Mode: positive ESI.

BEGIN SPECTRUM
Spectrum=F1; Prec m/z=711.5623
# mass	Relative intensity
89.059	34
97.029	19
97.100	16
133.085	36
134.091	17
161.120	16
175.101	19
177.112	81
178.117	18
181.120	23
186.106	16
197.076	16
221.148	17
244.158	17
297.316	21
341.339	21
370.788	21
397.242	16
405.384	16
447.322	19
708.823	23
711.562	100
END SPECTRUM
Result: Ion formula probably C38H79O11+. Another ion of the same compound would help confirm this. Retention 528 s.

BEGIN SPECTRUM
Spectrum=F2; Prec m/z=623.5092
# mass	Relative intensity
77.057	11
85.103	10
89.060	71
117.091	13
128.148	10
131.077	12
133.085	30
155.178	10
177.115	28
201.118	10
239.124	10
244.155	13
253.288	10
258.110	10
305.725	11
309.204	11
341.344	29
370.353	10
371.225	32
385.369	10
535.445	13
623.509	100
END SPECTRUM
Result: Ion C34H71O9+, likely [M+H]+ of C34H70O9; structure open. Retention 530 s.

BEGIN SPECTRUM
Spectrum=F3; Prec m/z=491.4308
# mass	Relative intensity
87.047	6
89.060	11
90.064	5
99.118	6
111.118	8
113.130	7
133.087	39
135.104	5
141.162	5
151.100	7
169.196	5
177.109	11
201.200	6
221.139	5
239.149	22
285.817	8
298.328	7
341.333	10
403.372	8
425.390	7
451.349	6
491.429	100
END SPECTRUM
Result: Ion C28H59O6+, likely [M+H]+ of C28H58O6; structure open. Retention 534 s.

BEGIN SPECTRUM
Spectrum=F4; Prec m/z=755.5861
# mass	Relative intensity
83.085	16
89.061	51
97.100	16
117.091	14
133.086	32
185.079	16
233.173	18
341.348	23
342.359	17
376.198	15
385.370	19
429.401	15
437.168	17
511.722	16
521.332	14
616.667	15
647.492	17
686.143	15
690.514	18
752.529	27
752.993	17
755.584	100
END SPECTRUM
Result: Fragments with one fitting formula: 97.100 C7H13+, 89.061 C4H9O2+, 83.085 C6H11+. Retention 526 s.

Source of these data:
Source: Homo sapiens
MS platform: maXis
Study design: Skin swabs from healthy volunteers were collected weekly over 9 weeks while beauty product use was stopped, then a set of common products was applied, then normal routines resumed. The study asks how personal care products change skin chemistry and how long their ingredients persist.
This injection: clinical group: healthy; time: week 8.5; treatment: personal products resumed; method: C18 positive ESI, maXis Q-TOF; material: skin swab, Face
Title: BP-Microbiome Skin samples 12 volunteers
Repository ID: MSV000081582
